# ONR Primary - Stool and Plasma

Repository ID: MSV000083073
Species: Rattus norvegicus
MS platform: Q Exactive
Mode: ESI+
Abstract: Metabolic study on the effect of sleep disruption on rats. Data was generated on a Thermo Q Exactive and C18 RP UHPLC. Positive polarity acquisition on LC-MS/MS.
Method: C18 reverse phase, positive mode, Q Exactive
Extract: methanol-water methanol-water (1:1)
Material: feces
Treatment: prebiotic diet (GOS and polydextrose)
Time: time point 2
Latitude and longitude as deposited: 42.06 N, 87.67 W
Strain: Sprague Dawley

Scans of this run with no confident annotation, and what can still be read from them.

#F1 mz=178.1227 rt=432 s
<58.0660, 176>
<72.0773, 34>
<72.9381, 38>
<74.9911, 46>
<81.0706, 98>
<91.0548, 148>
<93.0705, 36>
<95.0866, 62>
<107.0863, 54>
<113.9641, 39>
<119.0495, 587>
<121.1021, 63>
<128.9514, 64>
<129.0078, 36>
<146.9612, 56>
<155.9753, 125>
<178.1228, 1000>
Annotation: Likely formula C11H16NO ([M]+, ion C11H16NO+). (p = 0.86).
Chance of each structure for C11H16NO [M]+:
- (2-formylphenyl)methyl-trimethylazanium, C[N+](C)(C)Cc1ccccc1C=O: 35%
- trimethyl(phenacyl)azanium, C[N+](C)(C)CC(=O)c1ccccc1: 14%
- (3-formylphenyl)methyl-trimethylazanium, C[N+](C)(C)Cc1cccc(C=O)c1: 12%
- (4-formylphenyl)methyl-trimethylazanium, C[N+](C)(C)Cc1ccc(C=O)cc1: 10%
- none of these: 29%
Fragment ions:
- m/z 58.0660 C3H8N+
- m/z 81.0706 C6H9+
- m/z 91.0548 C7H7+
- m/z 93.0705 C7H9+
- m/z 95.0866 C7H11+
- m/z 107.0863 C8H11+
- m/z 119.0495 C8H7O+
- m/z 121.1021 C9H13+
- m/z 178.1228 C11H16NO+ (precursor)

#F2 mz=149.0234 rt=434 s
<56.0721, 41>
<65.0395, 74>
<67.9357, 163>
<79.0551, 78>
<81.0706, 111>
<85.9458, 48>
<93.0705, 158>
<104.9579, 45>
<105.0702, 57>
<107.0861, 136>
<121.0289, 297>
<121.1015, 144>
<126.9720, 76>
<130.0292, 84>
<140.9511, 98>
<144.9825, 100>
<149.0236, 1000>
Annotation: Tentative composition C8H5O3+.

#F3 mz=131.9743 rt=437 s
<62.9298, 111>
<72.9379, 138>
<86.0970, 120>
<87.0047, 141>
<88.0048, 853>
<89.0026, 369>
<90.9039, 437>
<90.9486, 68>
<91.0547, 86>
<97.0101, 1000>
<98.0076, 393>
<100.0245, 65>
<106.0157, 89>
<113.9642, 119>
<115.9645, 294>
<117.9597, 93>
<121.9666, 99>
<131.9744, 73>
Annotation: Losses from the precursor: H2O to 113.9642.

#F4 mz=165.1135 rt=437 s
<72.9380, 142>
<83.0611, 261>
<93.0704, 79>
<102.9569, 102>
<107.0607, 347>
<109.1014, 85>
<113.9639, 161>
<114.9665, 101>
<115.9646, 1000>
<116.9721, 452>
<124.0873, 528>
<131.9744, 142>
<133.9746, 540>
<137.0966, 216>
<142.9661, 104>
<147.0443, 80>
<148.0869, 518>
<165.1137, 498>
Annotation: Tentative composition C8H13N4+.

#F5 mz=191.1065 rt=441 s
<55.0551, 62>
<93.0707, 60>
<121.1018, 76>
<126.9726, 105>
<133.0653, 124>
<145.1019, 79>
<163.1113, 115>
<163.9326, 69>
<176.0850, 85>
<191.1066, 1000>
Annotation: Likely formula C12H14O2 ([M+H]+, ion C12H15O2+). (p = 0.86).
Chance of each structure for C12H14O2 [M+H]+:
- Ligustilide, CCCC=C1OC(=O)C2=C1CCC=C2: 42%
- Precocene I, COc1ccc2c(c1)OC(C)(C)C=C2: 16%
- 2,3-dimethyl-5,8-dihydronaphthalene-1,4-diol, Cc1c(C)c(O)c2c(c1O)CC=CC2: 8%
- none of these: 34%
Fragment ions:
- m/z 55.0551 C4H7+
- m/z 93.0707 C7H9+
- m/z 121.1018 C9H13+
- m/z 133.0653 C9H9O+
- m/z 145.1019 C11H13+
- m/z 163.1113 C11H15O+
- m/z 191.1066 C12H15O2+ (precursor)

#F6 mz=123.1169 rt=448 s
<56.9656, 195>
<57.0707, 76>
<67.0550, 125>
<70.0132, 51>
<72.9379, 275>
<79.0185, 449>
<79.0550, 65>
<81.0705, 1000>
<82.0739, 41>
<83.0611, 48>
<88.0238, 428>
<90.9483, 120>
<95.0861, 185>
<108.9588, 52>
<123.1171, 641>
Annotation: Ion formula C9H15+; adduct and structure open.

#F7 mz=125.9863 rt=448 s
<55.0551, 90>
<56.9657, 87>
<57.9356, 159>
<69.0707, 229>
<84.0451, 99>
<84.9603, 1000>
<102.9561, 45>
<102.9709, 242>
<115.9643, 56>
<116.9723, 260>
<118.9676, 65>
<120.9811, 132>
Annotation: Likely inorganic or metal-containing ion. (p = 0.80)

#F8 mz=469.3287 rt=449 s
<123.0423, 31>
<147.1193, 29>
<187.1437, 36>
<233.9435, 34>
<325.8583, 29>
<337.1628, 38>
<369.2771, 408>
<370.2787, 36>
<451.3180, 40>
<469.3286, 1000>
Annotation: Tentative composition C28H46NaO4+. This scan alone may not settle the call. (p = 0.79).
Fragment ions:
- m/z 123.0423 C5H8NaO2+
- m/z 369.2771 C23H38NaO2+
- m/z 451.3180 C28H44NaO3+
- m/z 469.3286 C28H46NaO4+ (precursor)

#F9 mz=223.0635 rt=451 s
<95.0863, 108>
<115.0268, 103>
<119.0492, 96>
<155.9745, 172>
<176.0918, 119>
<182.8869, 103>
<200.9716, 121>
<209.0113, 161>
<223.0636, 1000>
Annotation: Likely inorganic or metal-containing ion. This scan alone may not settle the call. (p = 0.78)

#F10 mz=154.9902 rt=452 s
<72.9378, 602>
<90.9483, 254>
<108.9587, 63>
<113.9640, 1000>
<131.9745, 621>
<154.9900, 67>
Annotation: Likely inorganic or metal-containing ion. (p = 0.80)

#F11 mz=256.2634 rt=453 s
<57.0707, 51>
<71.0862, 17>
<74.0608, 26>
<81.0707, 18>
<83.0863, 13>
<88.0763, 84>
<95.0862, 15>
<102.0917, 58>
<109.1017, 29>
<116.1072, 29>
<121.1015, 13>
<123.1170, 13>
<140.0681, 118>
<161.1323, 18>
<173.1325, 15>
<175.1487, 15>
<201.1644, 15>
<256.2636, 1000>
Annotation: Likely Palmitamide, CCCCCCCCCCCCCCCC(N)=O or a close isomer (C16H33NO, [M+H]+). Class: Fatty Acyls. (p = 0.88).
Chance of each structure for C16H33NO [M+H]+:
- Palmitamide, CCCCCCCCCCCCCCCC(N)=O: 88%
- none of these: 12%
Fragment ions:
- m/z 57.0707 C4H9+
- m/z 71.0862 C5H11+
- m/z 74.0608 C3H8NO+
- m/z 81.0707 C6H9+
- m/z 83.0863 C6H11+
- m/z 88.0763 C4H10NO+
- m/z 95.0862 C7H11+
- m/z 102.0917 C5H12NO+
- m/z 109.1017 C8H13+
- m/z 116.1072 C6H14NO+
- m/z 121.1015 C9H13+
- m/z 123.1170 C9H15+
- m/z 256.2636 C16H34NO+ (precursor)

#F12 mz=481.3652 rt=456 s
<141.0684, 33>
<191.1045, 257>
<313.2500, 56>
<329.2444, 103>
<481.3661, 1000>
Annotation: Likely formula C30H50O3 ([M+Na]+, ion C30H50NaO3+). (p = 0.71).
Fragment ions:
- m/z 191.1045 C10H16NaO2+
- m/z 313.2500 C20H34NaO+
- m/z 481.3661 C30H50NaO3+ (precursor)

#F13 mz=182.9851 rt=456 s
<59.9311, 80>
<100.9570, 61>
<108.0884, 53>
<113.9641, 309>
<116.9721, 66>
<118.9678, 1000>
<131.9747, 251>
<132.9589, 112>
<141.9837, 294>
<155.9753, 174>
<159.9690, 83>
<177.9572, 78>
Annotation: Likely inorganic or metal-containing ion. (p = 0.80)

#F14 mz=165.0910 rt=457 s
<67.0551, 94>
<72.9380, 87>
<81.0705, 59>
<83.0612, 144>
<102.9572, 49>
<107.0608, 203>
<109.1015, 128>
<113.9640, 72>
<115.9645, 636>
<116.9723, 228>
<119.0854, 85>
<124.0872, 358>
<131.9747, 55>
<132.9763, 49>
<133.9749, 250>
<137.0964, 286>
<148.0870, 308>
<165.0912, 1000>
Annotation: Tentative composition C10H13O2+.

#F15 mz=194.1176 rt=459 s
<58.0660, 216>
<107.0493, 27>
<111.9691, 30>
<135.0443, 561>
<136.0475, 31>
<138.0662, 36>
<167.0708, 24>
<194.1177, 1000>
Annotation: [M]+ of C11H16NO2; best candidate, uncertain: (4-carboxyphenyl)methyl-trimethylazanium, C[N+](C)(C)Cc1ccc(C(=O)O)cc1. (p = 0.58).
Chance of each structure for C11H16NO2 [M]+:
- (4-carboxyphenyl)methyl-trimethylazanium, C[N+](C)(C)Cc1ccc(C(=O)O)cc1: 58%
- (3-carboxyphenyl)methyl-trimethylazanium, C[N+](C)(C)Cc1cccc(C(=O)O)c1: 6%
- none of these: 36%
Fragment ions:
- m/z 58.0660 C3H8N+
- m/z 107.0493 C7H7O+
- m/z 135.0443 C8H7O2+
- m/z 194.1177 C11H16NO2+ (precursor)

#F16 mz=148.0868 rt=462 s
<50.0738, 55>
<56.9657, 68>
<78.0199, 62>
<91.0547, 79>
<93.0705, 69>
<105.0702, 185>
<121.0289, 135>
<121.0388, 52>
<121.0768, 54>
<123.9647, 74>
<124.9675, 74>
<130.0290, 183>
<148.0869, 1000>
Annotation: Tentative composition C8H10N3+. This scan alone may not settle the call.

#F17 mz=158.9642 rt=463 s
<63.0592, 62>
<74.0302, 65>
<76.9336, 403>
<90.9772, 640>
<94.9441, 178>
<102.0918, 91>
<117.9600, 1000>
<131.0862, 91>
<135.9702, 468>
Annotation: Likely inorganic or metal-containing ion. (p = 0.80)

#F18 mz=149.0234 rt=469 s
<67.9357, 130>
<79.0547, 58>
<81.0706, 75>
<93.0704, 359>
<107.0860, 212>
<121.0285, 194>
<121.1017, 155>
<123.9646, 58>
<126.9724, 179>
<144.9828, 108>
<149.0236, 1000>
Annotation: Tentative composition C8H5O3+.

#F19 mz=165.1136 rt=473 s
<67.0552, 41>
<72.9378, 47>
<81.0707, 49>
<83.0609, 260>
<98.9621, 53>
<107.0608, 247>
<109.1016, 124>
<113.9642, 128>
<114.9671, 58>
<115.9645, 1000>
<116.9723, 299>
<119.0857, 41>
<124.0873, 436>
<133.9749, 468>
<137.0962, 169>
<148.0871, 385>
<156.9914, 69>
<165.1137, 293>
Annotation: Tentative composition C8H13N4+.

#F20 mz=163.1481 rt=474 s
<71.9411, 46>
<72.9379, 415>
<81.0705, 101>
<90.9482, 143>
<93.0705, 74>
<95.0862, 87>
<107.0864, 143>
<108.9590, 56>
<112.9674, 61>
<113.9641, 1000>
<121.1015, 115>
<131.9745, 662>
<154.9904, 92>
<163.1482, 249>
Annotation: Ion formula C12H19+; adduct and structure open. This scan alone may not settle the call. Some main peaks are unassigned, so the spectrum may be mixed.

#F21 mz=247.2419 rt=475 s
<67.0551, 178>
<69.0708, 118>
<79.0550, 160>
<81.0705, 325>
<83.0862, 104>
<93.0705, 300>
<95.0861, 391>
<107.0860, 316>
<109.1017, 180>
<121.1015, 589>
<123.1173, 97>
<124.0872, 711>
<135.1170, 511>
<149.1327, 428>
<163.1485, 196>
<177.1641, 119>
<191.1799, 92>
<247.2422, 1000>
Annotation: Ion formula C18H31+; adduct and structure open. (p = 1.00).
Fragment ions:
- m/z 67.0551 C5H7+
- m/z 69.0708 C5H9+
- m/z 79.0550 C6H7+
- m/z 81.0705 C6H9+
- m/z 83.0862 C6H11+
- m/z 93.0705 C7H9+
- m/z 95.0861 C7H11+
- m/z 107.0860 C8H11+
- m/z 109.1017 C8H13+
- m/z 121.1015 C9H13+
- m/z 123.1173 C9H15+
- m/z 135.1170 C10H15+
- m/z 149.1327 C11H17+
- m/z 163.1485 C12H19+
- m/z 177.1641 C13H21+
- m/z 191.1799 C14H23+
- m/z 247.2422 C18H31+ (precursor)

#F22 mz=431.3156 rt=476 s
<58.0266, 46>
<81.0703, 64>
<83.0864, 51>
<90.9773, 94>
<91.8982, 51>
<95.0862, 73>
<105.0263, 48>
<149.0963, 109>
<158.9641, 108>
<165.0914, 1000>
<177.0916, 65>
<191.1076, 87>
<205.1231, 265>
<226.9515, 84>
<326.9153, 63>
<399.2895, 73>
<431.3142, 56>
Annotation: Likely formula C27H42O4 ([M+H]+, ion C27H43O4+). (p = 0.72).
Chance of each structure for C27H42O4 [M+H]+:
- COC(=O)CCC(C)=CCCC(C)CCCC1(C)CCc2c(C)c(O)c(C)c(C)c2O1 (in silico): 14%
- Cc1c(C)c2c(c(C)c1OCCC(=O)O)CCC(C)(C=CCC(C)CCCC(C)C)O2: 8%
- none of these: 78%
Fragment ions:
- m/z 81.0703 C6H9+
- m/z 83.0864 C6H11+
- m/z 95.0862 C7H11+
- m/z 149.0963 C10H13O+
- m/z 165.0914 C10H13O2+
- m/z 177.0916 C11H13O2+
- m/z 191.1076 C12H15O2+
- m/z 205.1231 C13H17O2+
- m/z 399.2895 C26H39O3+
- m/z 431.3142 C27H43O4+ (precursor)

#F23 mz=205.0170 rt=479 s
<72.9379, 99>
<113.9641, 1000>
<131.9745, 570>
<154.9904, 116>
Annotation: Likely inorganic or metal-containing ion. (p = 0.80)

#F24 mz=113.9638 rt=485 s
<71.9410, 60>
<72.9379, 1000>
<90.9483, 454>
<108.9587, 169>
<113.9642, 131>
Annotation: Likely iron adduct ion: FeC2H4NO+. (p = 0.97)

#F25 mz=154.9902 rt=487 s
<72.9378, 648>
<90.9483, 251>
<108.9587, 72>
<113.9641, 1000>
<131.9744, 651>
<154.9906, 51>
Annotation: Likely inorganic or metal-containing ion. (p = 0.80)
